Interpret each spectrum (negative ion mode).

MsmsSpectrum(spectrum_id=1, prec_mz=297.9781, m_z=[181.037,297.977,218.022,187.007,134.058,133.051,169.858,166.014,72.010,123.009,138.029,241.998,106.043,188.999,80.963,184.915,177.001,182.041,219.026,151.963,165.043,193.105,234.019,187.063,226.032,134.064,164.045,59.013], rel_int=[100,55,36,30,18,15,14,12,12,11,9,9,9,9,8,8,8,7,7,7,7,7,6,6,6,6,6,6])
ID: Losses from the precursor: SO3 to 218.022. No confident formula. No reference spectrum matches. Eluted at 1.4 min. CE 15.

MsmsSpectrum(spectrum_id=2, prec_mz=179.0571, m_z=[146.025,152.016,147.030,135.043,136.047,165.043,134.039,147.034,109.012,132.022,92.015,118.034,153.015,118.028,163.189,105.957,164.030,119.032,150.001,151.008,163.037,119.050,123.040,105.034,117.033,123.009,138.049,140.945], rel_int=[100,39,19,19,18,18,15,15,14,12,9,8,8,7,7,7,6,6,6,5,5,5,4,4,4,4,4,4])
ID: Ion formula probably C7H7N4O2-. Confidence 0.58. Eluted at 2.1 min. CE 15.
Assigned peaks: 165.043 C6H5N4O2- loss of CH2

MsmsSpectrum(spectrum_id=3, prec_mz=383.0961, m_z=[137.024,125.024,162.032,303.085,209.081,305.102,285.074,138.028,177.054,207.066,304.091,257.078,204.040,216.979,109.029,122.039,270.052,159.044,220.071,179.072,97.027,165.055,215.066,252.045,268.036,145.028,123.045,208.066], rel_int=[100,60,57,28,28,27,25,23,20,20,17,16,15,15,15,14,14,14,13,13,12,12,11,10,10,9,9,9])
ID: Ranked ion formulas (unconfirmed): C11H20N4O9P- (score 0.18, explains 100%). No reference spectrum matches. The spectrum may be mixed. Eluted at 2.3 min. CE 15.

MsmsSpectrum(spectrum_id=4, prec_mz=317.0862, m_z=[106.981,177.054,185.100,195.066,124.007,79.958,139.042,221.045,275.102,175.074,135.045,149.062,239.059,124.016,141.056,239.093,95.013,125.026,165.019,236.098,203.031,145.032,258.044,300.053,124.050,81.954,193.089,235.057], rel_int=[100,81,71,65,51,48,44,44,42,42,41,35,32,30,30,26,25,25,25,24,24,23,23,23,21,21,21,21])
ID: Losses from the precursor: C6H8O6 to 141.056. No confident formula. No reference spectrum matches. Eluted at 2.3 min. CE 15.

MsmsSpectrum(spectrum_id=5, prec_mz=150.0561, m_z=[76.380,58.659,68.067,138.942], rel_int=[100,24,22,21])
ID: Ion formula probably C8H8NO2-. May be an in-source fragment. Some main peaks are unassigned, so the spectrum may be mixed. Eluted at 3.1 min. CE 15.

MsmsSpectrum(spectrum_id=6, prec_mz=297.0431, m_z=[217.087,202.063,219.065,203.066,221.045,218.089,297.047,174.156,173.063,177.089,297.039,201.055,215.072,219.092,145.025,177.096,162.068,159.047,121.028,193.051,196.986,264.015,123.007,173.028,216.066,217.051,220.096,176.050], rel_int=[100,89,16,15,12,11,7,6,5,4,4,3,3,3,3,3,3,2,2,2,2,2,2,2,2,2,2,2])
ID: Ion formula probably C13H13O6S-. Confidence 0.60. Eluted at 3.3 min. CE 15.
Assigned peaks: 217.087 C13H13O3- loss of SO3 | 219.065 C12H11O4- loss of CH2O2S | 221.045 C11H9O5- loss of C2H4OS | 297.047 precursor

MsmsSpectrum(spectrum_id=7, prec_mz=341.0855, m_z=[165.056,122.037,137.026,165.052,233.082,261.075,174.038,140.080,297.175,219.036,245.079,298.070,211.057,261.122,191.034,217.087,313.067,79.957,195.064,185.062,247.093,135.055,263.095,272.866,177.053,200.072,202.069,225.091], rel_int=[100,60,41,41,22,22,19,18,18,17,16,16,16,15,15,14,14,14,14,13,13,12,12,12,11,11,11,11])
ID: Losses from the precursor: C6H8O6 to 165.052. Ranked ion formulas (unconfirmed): C9H18N4O8P- (score 0.12, explains 87%). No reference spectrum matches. Eluted at 3.3 min. CE 15.

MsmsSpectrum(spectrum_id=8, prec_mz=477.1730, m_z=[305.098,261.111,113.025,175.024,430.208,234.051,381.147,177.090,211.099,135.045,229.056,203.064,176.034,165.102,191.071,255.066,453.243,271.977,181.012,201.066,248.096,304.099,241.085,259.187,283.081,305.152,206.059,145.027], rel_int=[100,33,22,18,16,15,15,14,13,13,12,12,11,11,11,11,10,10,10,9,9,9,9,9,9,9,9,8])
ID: No confident formula. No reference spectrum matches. Eluted at 3.5 min. CE 15.

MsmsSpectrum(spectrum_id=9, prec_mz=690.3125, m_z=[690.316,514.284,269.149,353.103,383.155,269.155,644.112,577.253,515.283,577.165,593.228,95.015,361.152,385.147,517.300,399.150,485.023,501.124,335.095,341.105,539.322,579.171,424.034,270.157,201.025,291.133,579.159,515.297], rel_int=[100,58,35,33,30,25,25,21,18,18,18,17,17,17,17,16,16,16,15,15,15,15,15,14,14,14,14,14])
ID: Losses from the precursor: C6H8O6 to 514.284. No confident formula. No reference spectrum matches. Eluted at 4.6 min. CE 15.

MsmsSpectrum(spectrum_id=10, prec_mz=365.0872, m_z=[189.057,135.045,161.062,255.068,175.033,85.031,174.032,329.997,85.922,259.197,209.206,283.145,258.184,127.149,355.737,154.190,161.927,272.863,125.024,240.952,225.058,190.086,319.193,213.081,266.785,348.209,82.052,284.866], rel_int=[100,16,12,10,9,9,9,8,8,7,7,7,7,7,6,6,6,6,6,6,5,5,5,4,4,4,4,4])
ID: Ion formula probably C17H17O9-. Confidence 0.63. Eluted at 5.2 min. CE 15.
Assigned peaks: 85.031 C4H5O2- | 125.024 C6H5O3- | 135.045 C8H7O2- | 161.062 C10H9O2- | 189.057 C11H9O3- loss of C6H8O6 | 255.068 C15H11O4- loss of C2H6O5

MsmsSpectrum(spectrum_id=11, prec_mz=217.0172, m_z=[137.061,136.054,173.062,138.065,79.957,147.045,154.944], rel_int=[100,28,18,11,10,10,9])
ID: C8H9O5S-; most likely C8H10O5S as [M-H]-. No structure assigned. Confidence 0.71. Eluted at 5.4 min. CE 15.
Structure candidates for C8H10O5S [M-H]-, most likely first: 3,6-dihydroxy-2,4-dimethylbenzenesulfonic acid, Cc1cc(O)c(S(=O)(=O)O)c(C)c1O 18% | 2-methoxy-4-methylphenol sulfate, COc1cc(C)ccc1OS(=O)(=O)O 4% | none of these 78%
Assigned peaks: 137.061 C8H9O2- loss of SO3

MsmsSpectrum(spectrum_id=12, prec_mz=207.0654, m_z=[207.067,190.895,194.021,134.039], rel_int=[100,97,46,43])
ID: Ion formula probably C11H11O4-. Some main peaks are unassigned, so the spectrum may be mixed. Eluted at 5.7 min. CE 15.

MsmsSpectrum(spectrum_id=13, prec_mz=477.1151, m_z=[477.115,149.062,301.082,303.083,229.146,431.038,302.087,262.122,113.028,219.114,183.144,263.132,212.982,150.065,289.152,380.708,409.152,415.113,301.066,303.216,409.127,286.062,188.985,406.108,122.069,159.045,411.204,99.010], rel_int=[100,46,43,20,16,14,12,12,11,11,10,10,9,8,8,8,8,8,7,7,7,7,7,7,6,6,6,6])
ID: Losses from the precursor: C6H8O6 to 301.082. No confident formula. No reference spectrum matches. Eluted at 5.7 min. CE 15.

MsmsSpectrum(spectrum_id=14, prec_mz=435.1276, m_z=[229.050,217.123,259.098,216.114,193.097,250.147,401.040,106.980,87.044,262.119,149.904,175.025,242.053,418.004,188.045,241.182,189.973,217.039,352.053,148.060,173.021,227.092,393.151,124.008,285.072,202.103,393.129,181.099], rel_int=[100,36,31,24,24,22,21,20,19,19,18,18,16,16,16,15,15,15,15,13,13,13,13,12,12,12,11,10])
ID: Losses from the precursor: C6H8O6 to 259.098. Ranked ion formulas (unconfirmed): C15H24N4O9P- (score 0.13, explains 82%). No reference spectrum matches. Eluted at 5.8 min. CE 15.

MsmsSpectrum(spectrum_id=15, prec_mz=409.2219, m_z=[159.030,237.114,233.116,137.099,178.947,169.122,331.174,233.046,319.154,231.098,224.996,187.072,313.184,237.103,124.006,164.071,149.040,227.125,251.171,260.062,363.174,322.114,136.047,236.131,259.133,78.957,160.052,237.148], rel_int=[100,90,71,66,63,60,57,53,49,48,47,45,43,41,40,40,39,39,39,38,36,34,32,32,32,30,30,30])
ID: Losses from the precursor: C6H6 to 331.174. No confident formula. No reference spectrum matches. Eluted at 5.9 min. CE 15.

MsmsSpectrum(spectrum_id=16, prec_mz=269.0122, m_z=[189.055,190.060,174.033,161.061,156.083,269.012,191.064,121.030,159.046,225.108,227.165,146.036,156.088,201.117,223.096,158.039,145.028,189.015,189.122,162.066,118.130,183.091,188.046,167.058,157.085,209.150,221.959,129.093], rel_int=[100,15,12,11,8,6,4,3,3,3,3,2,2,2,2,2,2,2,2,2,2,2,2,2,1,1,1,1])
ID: C11H9O6S-; most likely C11H10O6S as [M-H]-. No structure assigned. Confidence 0.83. Eluted at 6.1 min. CE 15.
Assigned peaks: 161.061 C10H9O2- loss of CO4S | 189.055 C11H9O3- loss of SO3 | 269.012 precursor

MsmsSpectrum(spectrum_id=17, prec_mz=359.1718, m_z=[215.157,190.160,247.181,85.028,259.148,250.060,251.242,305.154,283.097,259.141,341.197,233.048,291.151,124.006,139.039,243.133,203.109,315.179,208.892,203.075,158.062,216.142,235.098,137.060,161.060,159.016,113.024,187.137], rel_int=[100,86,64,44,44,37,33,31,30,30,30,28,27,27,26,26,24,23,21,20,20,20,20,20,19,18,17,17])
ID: Ranked ion formulas (unconfirmed): C18H23N4O4- (score 0.30, explains 64%). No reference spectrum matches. Eluted at 6.7 min. CE 15.

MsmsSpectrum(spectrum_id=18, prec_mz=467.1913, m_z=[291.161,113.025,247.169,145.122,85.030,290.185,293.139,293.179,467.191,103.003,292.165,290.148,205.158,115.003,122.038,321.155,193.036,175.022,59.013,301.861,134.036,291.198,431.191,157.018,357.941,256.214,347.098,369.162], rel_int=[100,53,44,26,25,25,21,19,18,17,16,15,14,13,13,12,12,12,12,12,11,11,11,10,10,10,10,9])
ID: Ion formula probably C23H31O10-. Confidence 0.83. Eluted at 6.8 min. CE 15.
Assigned peaks: 59.013 C2H3O2- | 85.030 C4H5O2- | 103.003 C3H3O4- | 113.025 C5H5O3- | 115.003 C4H3O4- | 145.122 C8H17O2- | 193.036 C6H9O7- | 247.169 C16H23O2- | 291.161 C17H23O4- loss of C6H8O6 | 291.198 C18H27O3- loss of C5H4O7 | 293.139 C16H21O5- loss of C7H10O5 | 321.155 C14H25O8- loss of C9H6O2 | 347.098 C14H19O10- loss of C9H12 | 467.191 precursor

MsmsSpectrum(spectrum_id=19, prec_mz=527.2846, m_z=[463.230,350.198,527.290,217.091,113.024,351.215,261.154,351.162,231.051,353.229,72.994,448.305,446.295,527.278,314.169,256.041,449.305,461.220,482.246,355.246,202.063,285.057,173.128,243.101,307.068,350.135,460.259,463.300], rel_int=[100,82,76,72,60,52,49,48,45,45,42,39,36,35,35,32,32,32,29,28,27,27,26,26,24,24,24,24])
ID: No confident formula. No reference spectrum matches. Eluted at 6.8 min. CE 15.

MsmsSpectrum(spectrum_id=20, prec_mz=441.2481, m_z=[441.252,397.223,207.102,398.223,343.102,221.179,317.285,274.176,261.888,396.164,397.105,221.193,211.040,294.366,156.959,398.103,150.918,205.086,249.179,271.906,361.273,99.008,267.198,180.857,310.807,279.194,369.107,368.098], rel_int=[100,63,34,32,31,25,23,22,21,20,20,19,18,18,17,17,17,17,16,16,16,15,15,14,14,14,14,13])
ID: Losses from the precursor: C6H10O5 to 279.194. No confident formula. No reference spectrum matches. Eluted at 7.9 min. CE 15.

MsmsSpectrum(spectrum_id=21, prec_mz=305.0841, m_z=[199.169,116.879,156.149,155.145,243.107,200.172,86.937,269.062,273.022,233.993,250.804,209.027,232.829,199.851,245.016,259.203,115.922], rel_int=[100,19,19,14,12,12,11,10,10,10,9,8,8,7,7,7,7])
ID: Losses from the precursor: 2 H2O to 269.062. No confident formula. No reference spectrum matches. Eluted at 9.0 min. CE 15.

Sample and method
Mass spectrometer: Waters SYNAPT G2-S
